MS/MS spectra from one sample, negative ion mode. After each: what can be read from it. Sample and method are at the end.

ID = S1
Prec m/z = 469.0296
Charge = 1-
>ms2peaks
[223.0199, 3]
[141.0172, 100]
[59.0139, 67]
Likely salt cluster ion: C12H18O12Na5-. Confidence 0.92. Eluted at 8.9 min. Energy setting: 77.

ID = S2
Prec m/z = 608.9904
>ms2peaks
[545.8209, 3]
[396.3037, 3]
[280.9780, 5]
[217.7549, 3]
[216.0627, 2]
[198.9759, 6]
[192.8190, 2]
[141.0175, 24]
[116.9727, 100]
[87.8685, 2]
Reads as inorganic or metal-containing ion. Confidence 0.80. Eluted at 8.8 min. Energy setting: 77.

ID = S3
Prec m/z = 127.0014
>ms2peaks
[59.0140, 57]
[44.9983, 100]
Likely salt cluster ion: C3H4O4Na-. Confidence 0.97. Eluted at 8.9 min. Energy setting: 77.

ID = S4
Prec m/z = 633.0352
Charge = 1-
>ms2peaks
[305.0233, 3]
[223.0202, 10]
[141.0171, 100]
Likely salt cluster ion: C16H24O16Na7-. Confidence 0.73. Eluted at 8.9 min. Energy setting: 77.

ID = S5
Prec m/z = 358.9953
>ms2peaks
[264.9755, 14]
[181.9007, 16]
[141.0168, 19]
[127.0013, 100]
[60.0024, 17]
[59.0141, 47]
Likely salt cluster ion: C8H9O8F3Na3-. Confidence 0.96. Eluted at 8.9 min. Energy setting: 77.

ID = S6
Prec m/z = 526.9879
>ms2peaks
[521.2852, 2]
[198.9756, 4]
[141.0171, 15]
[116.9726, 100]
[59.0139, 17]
Reads as inorganic or metal-containing ion. Confidence 0.80. Eluted at 8.8 min. Energy setting: 77.

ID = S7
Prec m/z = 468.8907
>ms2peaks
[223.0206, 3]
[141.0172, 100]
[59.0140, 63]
Likely salt cluster ion: C4H11O15P2Na3K-. Confidence 0.61. The spectrum may be mixed. Eluted at 8.9 min. Energy setting: 77.

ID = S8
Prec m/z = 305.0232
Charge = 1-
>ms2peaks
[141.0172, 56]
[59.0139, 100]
Likely salt cluster ion: C8H12O8Na3-. Confidence 0.97. Eluted at 8.9 min. Energy setting: 77.

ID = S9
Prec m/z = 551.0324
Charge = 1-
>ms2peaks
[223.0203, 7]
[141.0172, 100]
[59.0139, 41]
Likely salt cluster ion: C14H21O14Na6-. Confidence 0.94. Eluted at 8.9 min. Energy setting: 77.

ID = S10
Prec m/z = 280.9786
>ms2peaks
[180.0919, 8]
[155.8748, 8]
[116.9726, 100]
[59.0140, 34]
Likely salt cluster ion: C6H9O6ClNa3-. Confidence 0.94. Eluted at 8.8 min. Energy setting: 77.

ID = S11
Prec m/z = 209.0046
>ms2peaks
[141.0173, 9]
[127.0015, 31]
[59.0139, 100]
Likely salt cluster ion: C5H7O6Na2-. Confidence 0.97. Eluted at 8.9 min. Energy setting: 77.

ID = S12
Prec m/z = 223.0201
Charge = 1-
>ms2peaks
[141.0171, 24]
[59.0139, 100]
Likely salt cluster ion: C6H9O6Na2-. Confidence 0.97. Eluted at 8.8 min. Energy setting: 77.

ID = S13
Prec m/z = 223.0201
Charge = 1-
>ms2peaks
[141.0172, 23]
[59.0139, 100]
Likely salt cluster ion: C6H9O6Na2-. Confidence 0.97. Eluted at 8.9 min. Energy setting: 77.

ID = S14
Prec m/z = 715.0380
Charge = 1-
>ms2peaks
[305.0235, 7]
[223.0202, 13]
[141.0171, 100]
Likely salt cluster ion: C18H27O18Na8-. Confidence 0.65. Eluted at 8.9 min. Energy setting: 77.

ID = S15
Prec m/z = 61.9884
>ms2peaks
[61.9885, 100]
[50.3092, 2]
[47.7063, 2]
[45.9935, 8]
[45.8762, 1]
Composition NO3-; not identified further. Possibly formed in the source. The spectrum may be mixed. Eluted at 8.8 min. Energy setting: 77.

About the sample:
Acquired on: Thermo Orbitrap Exploris 240
Run type: pooled QC
This injection: material: Bacterial cells
Study: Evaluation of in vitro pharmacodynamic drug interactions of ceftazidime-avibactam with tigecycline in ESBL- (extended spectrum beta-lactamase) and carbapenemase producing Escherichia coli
